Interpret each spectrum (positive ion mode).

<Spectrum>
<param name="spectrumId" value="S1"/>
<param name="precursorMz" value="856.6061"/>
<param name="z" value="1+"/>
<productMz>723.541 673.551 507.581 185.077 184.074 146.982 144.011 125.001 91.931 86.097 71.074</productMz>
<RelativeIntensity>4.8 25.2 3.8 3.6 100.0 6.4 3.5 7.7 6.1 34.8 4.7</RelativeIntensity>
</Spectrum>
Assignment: Ion formula probably C45H88NNaO10P+. This ion alone may not settle the call. Elutes at 7.4 min.
Peak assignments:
m/z 146.982 C2H5NaO4P+
m/z 86.097 C5H12N+

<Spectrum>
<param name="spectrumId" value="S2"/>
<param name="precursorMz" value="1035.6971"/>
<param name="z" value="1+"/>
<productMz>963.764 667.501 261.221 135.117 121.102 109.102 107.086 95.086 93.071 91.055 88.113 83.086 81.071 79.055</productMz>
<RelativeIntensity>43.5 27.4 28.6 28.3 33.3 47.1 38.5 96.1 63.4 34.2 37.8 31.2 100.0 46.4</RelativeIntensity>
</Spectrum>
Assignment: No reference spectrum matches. No formula scored well. By mass alone: 135.117 C10H15+, 121.102 C9H13+, 109.102 C8H13+, 107.086 C8H11+, 95.086 C7H11+, 93.071 C7H9+, 91.055 C7H7+, 88.113 C5H14N+, 83.086 C6H11+, 81.071 C6H9+, 79.055 C6H7+. Possible markers: 91.055 (benzyl or tropylium). Elutes at 15.0 min.

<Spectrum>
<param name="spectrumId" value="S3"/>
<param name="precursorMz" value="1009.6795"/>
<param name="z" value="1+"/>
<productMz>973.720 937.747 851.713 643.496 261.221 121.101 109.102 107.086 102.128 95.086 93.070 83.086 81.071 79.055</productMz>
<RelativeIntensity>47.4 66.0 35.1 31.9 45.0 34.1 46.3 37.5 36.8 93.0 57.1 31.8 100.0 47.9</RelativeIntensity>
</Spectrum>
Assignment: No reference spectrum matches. No formula scored well. By mass alone: 121.101 C9H13+, 109.102 C8H13+, 107.086 C8H11+, 102.128 C6H16N+, 95.086 C7H11+, 93.070 C7H9+, 83.086 C6H11+, 81.071 C6H9+, 79.055 C6H7+. Elutes at 14.9 min.

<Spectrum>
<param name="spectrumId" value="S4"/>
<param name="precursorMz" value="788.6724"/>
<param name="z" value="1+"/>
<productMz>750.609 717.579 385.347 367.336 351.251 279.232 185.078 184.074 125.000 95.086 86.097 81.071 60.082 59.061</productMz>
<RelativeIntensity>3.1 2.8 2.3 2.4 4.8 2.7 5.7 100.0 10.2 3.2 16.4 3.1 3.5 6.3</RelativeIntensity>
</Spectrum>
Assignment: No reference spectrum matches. No formula scored well. By mass alone: 86.097 C5H12N+, 59.061 C2H7N2+. Elutes at 14.5 min.

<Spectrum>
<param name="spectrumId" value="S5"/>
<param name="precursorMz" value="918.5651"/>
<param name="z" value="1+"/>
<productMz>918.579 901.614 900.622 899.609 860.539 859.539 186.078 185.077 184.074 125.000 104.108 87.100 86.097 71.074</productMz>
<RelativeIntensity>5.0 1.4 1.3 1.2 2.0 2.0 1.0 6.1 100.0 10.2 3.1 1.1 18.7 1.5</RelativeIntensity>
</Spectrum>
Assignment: Ion formula probably C52H82NNaO9P+. This ion alone may not settle the call. Elutes at 12.7 min.
Peak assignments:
m/z 86.097 C5H12N+

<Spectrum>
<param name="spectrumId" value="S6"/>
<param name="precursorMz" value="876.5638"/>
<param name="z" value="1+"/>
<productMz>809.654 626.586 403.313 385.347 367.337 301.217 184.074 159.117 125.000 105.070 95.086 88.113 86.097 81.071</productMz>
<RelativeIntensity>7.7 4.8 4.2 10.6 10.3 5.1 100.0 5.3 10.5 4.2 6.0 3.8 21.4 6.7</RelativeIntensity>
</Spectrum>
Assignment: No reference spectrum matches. No formula scored well. By mass alone: 159.117 C12H15+, 95.086 C7H11+, 86.097 C5H12N+, 81.071 C6H9+. Elutes at 14.1 min.

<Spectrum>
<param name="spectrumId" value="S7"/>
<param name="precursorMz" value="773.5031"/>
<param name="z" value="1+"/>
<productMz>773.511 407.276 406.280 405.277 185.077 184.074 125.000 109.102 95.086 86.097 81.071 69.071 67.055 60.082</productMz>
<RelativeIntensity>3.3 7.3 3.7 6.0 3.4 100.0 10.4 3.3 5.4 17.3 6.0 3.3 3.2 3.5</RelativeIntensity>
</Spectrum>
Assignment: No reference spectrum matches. No formula scored well. By mass alone: 95.086 C7H11+, 86.097 C5H12N+, 81.071 C6H9+. Elutes at 12.6 min.

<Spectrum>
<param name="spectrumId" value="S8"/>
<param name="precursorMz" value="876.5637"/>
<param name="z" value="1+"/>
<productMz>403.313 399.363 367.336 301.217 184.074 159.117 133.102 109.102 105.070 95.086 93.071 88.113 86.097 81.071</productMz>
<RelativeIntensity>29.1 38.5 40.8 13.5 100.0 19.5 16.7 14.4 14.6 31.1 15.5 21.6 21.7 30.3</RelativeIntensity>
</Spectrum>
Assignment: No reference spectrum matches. No formula scored well. By mass alone: 159.117 C12H15+, 133.102 C10H13+, 109.102 C8H13+, 105.070 C8H9+, 95.086 C7H11+, 93.071 C7H9+, 88.113 C5H14N+, 86.097 C5H12N+, 81.071 C6H9+. Elutes at 14.5 min.

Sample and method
Sample origin: Homo sapiens
MS platform: Q-Exactive
Preparation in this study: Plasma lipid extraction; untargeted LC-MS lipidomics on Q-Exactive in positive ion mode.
Material: plasma
Method: positive mode LC-MS, Q-Exactive
Clinical group: early-stage lung cancer
Dataset: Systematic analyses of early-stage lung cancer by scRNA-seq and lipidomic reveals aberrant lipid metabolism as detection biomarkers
